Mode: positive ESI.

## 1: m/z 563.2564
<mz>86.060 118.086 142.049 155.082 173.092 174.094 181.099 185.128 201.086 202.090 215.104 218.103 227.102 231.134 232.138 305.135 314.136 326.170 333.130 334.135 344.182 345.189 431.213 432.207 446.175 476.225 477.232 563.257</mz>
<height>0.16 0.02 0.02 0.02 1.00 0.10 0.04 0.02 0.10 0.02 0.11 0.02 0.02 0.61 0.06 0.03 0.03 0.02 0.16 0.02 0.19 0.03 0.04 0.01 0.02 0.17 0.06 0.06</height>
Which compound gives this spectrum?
Ion formula probably C23H39N4O12+. Likely class: Carboxylic acids and derivatives. Retention 0.5 min.
Peaks:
86.060 = C4H8NO+
173.092 = C7H13N2O3+
215.104 = C9H15N2O4+
231.134 = C10H19N2O4+
333.130 = C13H21N2O8+
344.182 = C15H26N3O6+
476.225 = C20H34N3O10+ loss of C3H5NO2
563.257 = C23H39N4O12+ (precursor)

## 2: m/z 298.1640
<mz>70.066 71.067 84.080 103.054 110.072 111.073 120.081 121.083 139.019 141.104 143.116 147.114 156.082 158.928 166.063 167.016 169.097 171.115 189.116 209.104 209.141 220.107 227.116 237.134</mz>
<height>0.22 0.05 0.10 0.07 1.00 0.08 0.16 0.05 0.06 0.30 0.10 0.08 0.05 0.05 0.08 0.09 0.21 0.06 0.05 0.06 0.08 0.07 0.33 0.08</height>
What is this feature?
Low-mass fragments fit 156.082 C11H10N+, 147.114 C6H15N2O2+, 120.081 C8H10N+, 103.054 C8H7+, 84.080 C5H10N+, 70.066 C4H8N+. Retention 1.0 min.

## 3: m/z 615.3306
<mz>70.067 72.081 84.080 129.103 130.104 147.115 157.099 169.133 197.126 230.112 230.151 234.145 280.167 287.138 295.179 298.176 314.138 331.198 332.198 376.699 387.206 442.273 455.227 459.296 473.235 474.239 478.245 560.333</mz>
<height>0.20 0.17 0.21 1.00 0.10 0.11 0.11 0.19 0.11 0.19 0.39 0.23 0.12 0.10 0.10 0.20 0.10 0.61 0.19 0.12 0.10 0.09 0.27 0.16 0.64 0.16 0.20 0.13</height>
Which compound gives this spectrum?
Low-mass fragments fit 129.103 C6H13N2O+, 84.080 C5H10N+, 72.081 C4H10N+. Retention 2.4 min.

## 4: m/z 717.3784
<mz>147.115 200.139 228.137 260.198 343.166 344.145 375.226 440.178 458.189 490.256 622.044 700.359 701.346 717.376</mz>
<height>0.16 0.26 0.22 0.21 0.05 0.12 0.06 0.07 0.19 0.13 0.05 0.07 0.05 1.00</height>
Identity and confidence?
C30H53N8O12+; most likely C30H52N8O12 as [M+H]+. No structure assigned. Retention 2.5 min.
Peaks:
200.139 = C9H18N3O2+
260.198 = C12H26N3O3+
458.189 = C18H28N5O9+
490.256 = C25H36N3O7+
701.346 = C29H49N8O12+ loss of CH4
717.376 = C30H53N8O12+ (precursor)

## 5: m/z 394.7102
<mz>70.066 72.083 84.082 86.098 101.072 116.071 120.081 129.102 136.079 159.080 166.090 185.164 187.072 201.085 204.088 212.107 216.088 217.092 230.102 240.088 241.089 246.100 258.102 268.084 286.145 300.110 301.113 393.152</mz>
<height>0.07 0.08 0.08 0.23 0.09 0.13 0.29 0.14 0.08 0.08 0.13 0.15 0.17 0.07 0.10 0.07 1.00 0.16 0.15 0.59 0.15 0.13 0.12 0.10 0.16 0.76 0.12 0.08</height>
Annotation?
Low-mass fragments fit 120.081 C8H10N+, 116.071 C5H10NO2+, 70.066 C4H8N+. Retention 2.8 min.

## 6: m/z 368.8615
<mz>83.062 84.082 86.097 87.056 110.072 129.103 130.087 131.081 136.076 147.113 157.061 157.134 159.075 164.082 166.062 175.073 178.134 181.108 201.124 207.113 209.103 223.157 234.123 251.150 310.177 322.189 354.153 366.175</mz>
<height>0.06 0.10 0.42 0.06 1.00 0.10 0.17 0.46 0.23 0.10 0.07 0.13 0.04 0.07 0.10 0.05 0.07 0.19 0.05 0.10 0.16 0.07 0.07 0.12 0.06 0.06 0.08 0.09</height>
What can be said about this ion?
Low-mass fragments fit 157.134 C8H17N2O+, 157.061 C6H9N2O3+, 147.113 C6H15N2O2+, 136.076 C8H10NO+, 131.081 C5H11N2O2+, 130.087 C6H12NO2+, 129.103 C6H13N2O+, 110.072 C5H8N3+, 86.097 C5H12N+. Retention 2.9 min.

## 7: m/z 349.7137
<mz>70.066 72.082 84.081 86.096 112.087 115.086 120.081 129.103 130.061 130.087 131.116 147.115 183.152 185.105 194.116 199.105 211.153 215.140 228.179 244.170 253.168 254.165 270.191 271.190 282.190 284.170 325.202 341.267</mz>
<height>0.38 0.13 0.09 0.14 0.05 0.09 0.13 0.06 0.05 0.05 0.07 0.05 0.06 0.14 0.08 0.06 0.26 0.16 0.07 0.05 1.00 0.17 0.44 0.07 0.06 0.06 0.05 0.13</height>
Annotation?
Low-mass fragments fit 130.087 C6H12NO2+, 129.103 C6H13N2O+, 120.081 C8H10N+, 115.086 C5H11N2O+, 84.081 C5H10N+. Retention 3.0 min.

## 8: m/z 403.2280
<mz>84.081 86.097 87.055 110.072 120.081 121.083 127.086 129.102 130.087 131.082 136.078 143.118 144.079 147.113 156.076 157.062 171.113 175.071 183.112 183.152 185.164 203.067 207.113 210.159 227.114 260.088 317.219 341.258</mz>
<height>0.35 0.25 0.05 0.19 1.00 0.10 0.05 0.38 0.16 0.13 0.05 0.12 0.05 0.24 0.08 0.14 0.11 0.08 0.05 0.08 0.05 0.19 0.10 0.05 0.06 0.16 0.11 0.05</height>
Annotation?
Low-mass fragments fit 171.113 C8H15N2O2+, 147.113 C6H15N2O2+, 143.118 C7H15N2O+, 130.087 C6H12NO2+, 129.102 C6H13N2O+, 120.081 C8H10N+, 86.097 C5H12N+, 84.081 C5H10N+. Retention 3.0 min.

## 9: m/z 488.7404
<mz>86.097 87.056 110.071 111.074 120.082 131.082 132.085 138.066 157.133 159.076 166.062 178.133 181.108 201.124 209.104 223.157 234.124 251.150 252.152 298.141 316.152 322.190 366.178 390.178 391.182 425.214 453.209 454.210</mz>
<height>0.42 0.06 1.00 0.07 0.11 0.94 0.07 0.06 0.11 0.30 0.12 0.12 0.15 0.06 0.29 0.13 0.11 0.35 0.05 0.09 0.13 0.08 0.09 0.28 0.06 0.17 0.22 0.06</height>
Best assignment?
Low-mass fragments fit 159.076 C6H11N2O3+, 138.066 C6H8N3O+, 131.082 C5H11N2O2+, 120.082 C8H10N+, 110.071 C5H8N3+, 87.056 C3H7N2O+, 86.097 C5H12N+. Retention 3.2 min.

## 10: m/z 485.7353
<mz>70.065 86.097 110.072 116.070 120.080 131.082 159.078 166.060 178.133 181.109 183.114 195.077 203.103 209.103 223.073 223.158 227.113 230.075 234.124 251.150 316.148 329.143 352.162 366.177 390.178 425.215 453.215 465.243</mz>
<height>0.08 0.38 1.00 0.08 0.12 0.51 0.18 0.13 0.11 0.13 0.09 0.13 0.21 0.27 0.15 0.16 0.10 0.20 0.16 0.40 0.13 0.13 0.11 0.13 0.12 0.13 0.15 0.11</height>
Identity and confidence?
Low-mass fragments fit 131.082 C5H11N2O2+, 110.072 C5H8N3+, 86.097 C5H12N+, 70.065 C4H8N+. Retention 3.2 min.

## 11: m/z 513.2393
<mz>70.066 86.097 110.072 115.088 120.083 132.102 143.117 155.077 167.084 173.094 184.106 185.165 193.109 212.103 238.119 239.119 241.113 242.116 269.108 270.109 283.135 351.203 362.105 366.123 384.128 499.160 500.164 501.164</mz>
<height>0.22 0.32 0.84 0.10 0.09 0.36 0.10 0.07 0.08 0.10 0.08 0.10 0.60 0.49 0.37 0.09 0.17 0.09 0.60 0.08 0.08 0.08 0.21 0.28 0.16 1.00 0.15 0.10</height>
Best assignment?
Low-mass fragments fit 132.102 C6H14NO2+, 86.097 C5H12N+, 70.066 C4H8N+. Retention 3.3 min.

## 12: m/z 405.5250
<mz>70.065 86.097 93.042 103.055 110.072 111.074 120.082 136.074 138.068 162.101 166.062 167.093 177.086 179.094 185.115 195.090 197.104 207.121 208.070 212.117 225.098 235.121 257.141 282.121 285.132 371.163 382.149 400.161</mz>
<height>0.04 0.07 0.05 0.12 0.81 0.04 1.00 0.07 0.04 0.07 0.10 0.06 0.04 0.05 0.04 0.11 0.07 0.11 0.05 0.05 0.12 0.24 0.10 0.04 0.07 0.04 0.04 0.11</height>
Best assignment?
Low-mass fragments fit 120.082 C8H10N+, 110.072 C5H8N3+, 103.055 C8H7+, 86.097 C5H12N+. Retention 3.3 min.

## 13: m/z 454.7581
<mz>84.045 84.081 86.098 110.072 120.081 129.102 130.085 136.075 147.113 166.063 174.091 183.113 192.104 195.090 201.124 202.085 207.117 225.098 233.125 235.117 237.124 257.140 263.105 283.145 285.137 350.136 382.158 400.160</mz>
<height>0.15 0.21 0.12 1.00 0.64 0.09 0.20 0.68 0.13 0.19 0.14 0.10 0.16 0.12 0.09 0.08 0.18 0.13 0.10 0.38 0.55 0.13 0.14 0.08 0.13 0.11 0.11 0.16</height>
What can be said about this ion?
Low-mass fragments fit 147.113 C6H15N2O2+, 120.081 C8H10N+, 110.072 C5H8N3+, 84.081 C5H10N+, 84.045 C4H6NO+. Retention 3.4 min.

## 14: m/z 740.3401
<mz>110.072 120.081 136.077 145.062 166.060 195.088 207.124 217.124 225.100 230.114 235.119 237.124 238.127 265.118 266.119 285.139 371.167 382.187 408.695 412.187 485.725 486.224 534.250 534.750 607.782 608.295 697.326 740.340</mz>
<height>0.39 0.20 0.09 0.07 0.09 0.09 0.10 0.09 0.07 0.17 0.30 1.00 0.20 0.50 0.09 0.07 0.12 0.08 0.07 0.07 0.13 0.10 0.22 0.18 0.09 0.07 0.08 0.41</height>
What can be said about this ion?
Low-mass fragments fit 136.077 C8H10NO+, 120.081 C8H10N+, 110.072 C5H8N3+. Retention 3.5 min.

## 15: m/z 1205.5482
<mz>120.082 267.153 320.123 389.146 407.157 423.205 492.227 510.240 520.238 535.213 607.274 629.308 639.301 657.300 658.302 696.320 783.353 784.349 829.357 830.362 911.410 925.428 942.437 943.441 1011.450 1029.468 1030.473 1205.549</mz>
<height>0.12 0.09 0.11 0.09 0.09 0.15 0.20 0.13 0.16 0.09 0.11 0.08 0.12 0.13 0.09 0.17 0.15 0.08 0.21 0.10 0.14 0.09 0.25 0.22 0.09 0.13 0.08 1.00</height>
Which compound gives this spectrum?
Low-mass fragments fit 120.082 C8H10N+. Retention 3.8 min.

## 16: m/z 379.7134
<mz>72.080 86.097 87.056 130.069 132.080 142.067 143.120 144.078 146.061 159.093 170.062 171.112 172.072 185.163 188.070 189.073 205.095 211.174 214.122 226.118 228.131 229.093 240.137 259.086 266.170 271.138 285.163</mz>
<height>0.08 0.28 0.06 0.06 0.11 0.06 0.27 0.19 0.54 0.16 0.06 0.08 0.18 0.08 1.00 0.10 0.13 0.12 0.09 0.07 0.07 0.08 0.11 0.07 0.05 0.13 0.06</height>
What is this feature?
Low-mass fragments fit 172.072 C6H10N3O3+, 159.093 C10H11N2+, 87.056 C3H7N2O+, 86.097 C5H12N+. Retention 4.0 min.

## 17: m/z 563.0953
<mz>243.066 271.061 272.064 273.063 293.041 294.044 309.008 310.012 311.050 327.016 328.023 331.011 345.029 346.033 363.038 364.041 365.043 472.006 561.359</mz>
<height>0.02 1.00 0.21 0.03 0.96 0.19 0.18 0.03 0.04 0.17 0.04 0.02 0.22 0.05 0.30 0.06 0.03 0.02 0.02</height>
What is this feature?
Ion formula C30H20NaO10+; adduct and structure open. Retention 4.4 min.

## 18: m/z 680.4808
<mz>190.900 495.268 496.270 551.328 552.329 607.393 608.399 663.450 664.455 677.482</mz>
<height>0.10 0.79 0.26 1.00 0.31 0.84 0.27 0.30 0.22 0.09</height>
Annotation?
[M+NH4]+ of C42H63O4P, probably Tris(2,4-di-tert-butylphenyl)phosphate, CC(C)(C)c1ccc(OP(=O)(Oc2ccc(C(C)(C)C)cc2C(C)(C)C)Oc2ccc(C(C)(C)C)cc2C(C)(C)C)c(C(C)(C)C)c1. Likely class: Organic phosphoric acids and derivatives. Retention 11.2 min.
Peaks:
495.268 = C30H40O4P+
551.328 = C34H48O4P+
607.393 = C38H56O4P+ loss of C4H11N
Candidates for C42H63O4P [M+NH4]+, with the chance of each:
Tris(2,4-di-tert-butylphenyl)phosphate, CC(C)(C)c1ccc(OP(=O)(Oc2ccc(C(C)(C)C)cc2C(C)(C)C)Oc2ccc(C(C)(C)C)cc2C(C)(C)C)c(C(C)(C)C)c1 0.80
not listed 0.20

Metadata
Organism: Acinonyx jubatus
Mass spectrometer: maXis
Health: healthy
Material: feces
Dataset: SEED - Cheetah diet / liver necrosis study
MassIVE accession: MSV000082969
